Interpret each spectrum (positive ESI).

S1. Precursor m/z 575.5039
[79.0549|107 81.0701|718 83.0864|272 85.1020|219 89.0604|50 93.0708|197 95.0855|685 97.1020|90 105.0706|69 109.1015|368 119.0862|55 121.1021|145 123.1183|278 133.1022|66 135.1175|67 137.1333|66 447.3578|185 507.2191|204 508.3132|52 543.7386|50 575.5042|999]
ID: Ion formula probably C37H67O4+. This spectrum alone may not be enough to confirm it. tR 4.6 min.
Assigned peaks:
- 79.0549: C6H7+
- 81.0701: C6H9+
- 83.0864: C6H11+
- 85.1020: C6H13+
- 93.0708: C7H9+
- 95.0855: C7H11+
- 97.1020: C7H13+
- 105.0706: C8H9+
- 109.1015: C8H13+
- 119.0862: C9H11+
- 121.1021: C9H13+
- 133.1022: C10H13+
- 135.1175: C10H15+
- 137.1333: C10H17+
- 575.5042: C37H67O4+ (precursor)

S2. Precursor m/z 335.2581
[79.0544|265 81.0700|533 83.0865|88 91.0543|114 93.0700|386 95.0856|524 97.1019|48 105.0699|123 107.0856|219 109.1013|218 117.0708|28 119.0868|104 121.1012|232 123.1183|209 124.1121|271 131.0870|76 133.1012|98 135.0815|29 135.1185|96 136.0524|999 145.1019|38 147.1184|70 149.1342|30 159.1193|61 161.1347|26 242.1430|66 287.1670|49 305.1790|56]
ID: Fragments with one fitting formula: 133.1012 C10H13+, 124.1121 C8H14N+, 121.1012 C9H13+, 109.1013 C8H13+, 107.0856 C8H11+, 105.0699 C8H9+, 95.0856 C7H11+, 93.0700 C7H9+, 91.0543 C7H7+, 83.0865 C6H11+, 81.0700 C6H9+, 79.0544 C6H7+. tR 4.7 min.

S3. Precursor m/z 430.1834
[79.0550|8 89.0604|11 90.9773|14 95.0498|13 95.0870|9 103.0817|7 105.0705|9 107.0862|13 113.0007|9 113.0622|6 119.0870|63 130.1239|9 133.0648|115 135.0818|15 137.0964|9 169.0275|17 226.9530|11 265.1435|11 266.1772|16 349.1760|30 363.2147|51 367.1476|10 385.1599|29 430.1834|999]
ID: Ion formula probably C21H29NNaO7+. This ion alone may not settle the call. tR 4.7 min.

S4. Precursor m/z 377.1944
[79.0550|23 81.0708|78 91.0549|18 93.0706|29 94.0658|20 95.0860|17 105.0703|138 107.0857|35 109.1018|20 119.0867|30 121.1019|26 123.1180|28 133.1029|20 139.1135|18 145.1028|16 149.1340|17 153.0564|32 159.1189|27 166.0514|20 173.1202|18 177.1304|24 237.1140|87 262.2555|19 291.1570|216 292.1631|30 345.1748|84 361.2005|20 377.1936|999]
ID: Ion C19H30NaO6+, likely [M+Na]+ of C19H30O6; structure open. tR 4.6 min.
Assigned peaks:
- 79.0550: C6H7+
- 81.0708: C6H9+
- 91.0549: C7H7+
- 93.0706: C7H9+
- 95.0860: C7H11+
- 105.0703: C8H9+
- 107.0857: C8H11+
- 109.1018: C8H13+
- 121.1019: C9H13+
- 291.1570: C15H24NaO4+ (loss of C4H6O2)
- 377.1936: C19H30NaO6+ (precursor)

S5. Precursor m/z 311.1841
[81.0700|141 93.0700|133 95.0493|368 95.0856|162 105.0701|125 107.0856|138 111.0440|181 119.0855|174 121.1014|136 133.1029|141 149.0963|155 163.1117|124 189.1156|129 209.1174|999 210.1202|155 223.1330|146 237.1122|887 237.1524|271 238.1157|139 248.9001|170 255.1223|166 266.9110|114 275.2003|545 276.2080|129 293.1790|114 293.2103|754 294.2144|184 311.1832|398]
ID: Ion C17H27O5+, likely [M+H]+ of C17H26O5; structure open. tR 4.6 min.
Assigned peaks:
- 81.0700: C6H9+
- 93.0700: C7H9+
- 95.0493: C6H7O+
- 95.0856: C7H11+
- 105.0701: C8H9+
- 107.0856: C8H11+
- 111.0440: C6H7O2+
- 119.0855: C9H11+ (loss of C8H16O5)
- 121.1014: C9H13+ (loss of C8H14O5)
- 149.0963: C10H13O+ (loss of C7H14O4)
- 163.1117: C11H15O+ (loss of C6H12O4)
- 209.1174: C12H17O3+ (loss of C5H10O2)
- 223.1330: C13H19O3+ (loss of C4H8O2)
- 237.1122: C13H17O4+ (loss of C4H10O)
- 255.1223: C13H19O5+ (loss of C4H8)
- 311.1832: C17H27O5+ (precursor)

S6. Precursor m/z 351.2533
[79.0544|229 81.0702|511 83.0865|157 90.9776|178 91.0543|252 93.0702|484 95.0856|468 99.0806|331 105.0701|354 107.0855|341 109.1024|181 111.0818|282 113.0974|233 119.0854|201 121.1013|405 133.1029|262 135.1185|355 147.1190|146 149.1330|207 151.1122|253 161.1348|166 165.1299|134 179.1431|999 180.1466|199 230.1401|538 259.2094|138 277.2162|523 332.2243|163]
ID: Ion C21H35O4+, likely [M+H]+ of C21H34O4; structure open. A better scan would help confirm this. tR 4.6 min.
Assigned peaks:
- 79.0544: C6H7+
- 81.0702: C6H9+
- 83.0865: C6H11+
- 91.0543: C7H7+
- 93.0702: C7H9+
- 95.0856: C7H11+
- 99.0806: C6H11O+
- 105.0701: C8H9+
- 107.0855: C8H11+
- 119.0854: C9H11+
- 121.1013: C9H13+
- 149.1330: C11H17+
- 151.1122: C10H15O+
- 179.1431: C12H19O+ (loss of C9H16O3)
- 277.2162: C18H29O2+ (loss of C3H6O2)

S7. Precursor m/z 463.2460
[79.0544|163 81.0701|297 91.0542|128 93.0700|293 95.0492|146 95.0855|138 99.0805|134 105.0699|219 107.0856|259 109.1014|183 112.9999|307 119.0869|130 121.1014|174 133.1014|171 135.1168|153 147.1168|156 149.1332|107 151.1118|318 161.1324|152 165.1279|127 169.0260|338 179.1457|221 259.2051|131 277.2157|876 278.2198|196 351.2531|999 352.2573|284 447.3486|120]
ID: Fragments with one fitting formula: 165.1279 C11H17O+, 161.1324 C12H17+, 149.1332 C11H17+, 147.1168 C11H15+, 135.1168 C10H15+, 133.1014 C10H13+, 121.1014 C9H13+, 109.1014 C8H13+, 107.0856 C8H11+, 105.0699 C8H9+, 95.0855 C7H11+, 93.0700 C7H9+, 91.0542 C7H7+, 81.0701 C6H9+, 79.0544 C6H7+. Candidate ion formulas, none certain: C22H40O8P+ 0.46. tR 4.7 min.

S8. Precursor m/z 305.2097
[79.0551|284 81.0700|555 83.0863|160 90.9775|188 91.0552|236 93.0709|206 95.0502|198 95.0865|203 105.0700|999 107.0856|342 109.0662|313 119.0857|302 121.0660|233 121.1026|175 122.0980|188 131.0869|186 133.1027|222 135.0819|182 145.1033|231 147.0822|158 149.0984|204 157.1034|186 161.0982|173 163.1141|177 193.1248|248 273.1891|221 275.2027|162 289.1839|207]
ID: The ion is C19H29O3+. tR 4.6 min.

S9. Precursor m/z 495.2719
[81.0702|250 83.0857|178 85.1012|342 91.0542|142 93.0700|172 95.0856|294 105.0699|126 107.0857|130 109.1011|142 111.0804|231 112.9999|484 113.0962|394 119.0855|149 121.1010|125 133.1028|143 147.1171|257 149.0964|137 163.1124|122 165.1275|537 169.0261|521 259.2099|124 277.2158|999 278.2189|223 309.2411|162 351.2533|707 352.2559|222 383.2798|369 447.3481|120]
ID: Fragments with one fitting formula: 163.1124 C11H15O+, 149.0964 C10H13O+, 147.1171 C11H15+, 121.1010 C9H13+, 119.0855 C9H11+, 109.1011 C8H13+, 107.0857 C8H11+, 105.0699 C8H9+, 95.0856 C7H11+, 93.0700 C7H9+, 91.0542 C7H7+, 85.1012 C6H13+, 83.0857 C6H11+, 81.0702 C6H9+. tR 4.6 min.

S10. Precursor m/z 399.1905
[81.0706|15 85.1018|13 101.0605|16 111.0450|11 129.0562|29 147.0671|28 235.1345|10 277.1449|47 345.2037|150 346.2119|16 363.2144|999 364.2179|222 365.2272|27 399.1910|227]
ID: Ion C19H33ClNaO5+, likely [M+Na]+ of C19H33ClO5; structure open. tR 4.6 min.
Assigned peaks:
- 363.2144: C19H32NaO5+ (loss of HCl)
- 399.1910: C19H33ClNaO5+ (precursor)
Ranked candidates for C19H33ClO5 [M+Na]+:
- O=C(O)CCCCCCC1C(O)CC(O)C1C(O)=CCCCCCCl (0.07)
- O=C(O)CCCCCCC1C(O)CC(O)C1C=CC(O)CCCCCl (0.04)
- none of these (0.89)

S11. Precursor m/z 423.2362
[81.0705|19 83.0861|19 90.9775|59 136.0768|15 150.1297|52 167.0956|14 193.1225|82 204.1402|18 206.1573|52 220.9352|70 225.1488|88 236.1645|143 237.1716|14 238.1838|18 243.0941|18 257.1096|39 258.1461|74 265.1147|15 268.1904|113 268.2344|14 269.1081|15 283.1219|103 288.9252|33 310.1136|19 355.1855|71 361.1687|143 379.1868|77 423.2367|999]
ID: Fragments with one fitting formula: 83.0861 C6H11+, 81.0705 C6H9+. tR 4.7 min.

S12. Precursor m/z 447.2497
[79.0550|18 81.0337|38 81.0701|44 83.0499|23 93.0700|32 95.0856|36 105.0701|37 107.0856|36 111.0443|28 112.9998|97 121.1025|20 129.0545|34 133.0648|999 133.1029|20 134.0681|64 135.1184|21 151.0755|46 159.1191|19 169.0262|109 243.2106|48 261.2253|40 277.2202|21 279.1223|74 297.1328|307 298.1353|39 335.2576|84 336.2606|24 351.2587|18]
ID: Ion formula probably C22H40O7P+. tR 4.6 min.
Assigned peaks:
- 81.0701: C6H9+
- 112.9998: CH6O4P+
- 133.0648: C9H9O+
- 151.0755: C9H11O2+
- 169.0262: C4H10O5P+
- 243.2106: C18H27+
- 335.2576: C21H35O3+ (loss of CH5O4P)
Ranked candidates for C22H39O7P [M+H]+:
- CCC=CCC=CCC=CCCCCCCCC(=O)OCC(O)COP(=O)(O)OC (in silico) (0.17)
- none of these (0.83)

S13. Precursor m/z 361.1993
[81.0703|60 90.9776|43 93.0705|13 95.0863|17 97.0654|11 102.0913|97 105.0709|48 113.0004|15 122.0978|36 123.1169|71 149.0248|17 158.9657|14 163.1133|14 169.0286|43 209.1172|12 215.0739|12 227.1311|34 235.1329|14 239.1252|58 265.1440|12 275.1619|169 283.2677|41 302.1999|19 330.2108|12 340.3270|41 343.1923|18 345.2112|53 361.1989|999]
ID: Ion formula probably C19H30NaO5+. tR 4.6 min.

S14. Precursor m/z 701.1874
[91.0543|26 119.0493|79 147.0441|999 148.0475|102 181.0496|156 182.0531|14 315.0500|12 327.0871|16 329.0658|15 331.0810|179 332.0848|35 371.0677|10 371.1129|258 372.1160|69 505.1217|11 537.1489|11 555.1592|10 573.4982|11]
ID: Candidate ion formulas, none certain: C29H37N2O16S+ 0.12. tR 4.6 min.

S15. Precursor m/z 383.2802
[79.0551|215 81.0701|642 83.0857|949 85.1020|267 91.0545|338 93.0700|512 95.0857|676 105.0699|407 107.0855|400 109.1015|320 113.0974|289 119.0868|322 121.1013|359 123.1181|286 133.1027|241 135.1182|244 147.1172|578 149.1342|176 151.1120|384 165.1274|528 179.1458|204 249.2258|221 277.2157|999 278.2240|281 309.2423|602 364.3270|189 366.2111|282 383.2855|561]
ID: Fragments with one fitting formula: 147.1172 C11H15+, 121.1013 C9H13+, 109.1015 C8H13+, 107.0855 C8H11+, 105.0699 C8H9+, 95.0857 C7H11+, 93.0700 C7H9+, 91.0545 C7H7+, 85.1020 C6H13+, 83.0857 C6H11+, 81.0701 C6H9+, 79.0551 C6H7+. Possible markers: 91.0545 (benzyl or tropylium). tR 4.6 min.

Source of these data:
Species: Zea mays
Acquired on: Q-Exactive
Preparation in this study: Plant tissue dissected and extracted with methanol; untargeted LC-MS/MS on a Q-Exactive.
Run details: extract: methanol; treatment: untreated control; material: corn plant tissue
Title: Corn-Bacillus Interaction V
Tags: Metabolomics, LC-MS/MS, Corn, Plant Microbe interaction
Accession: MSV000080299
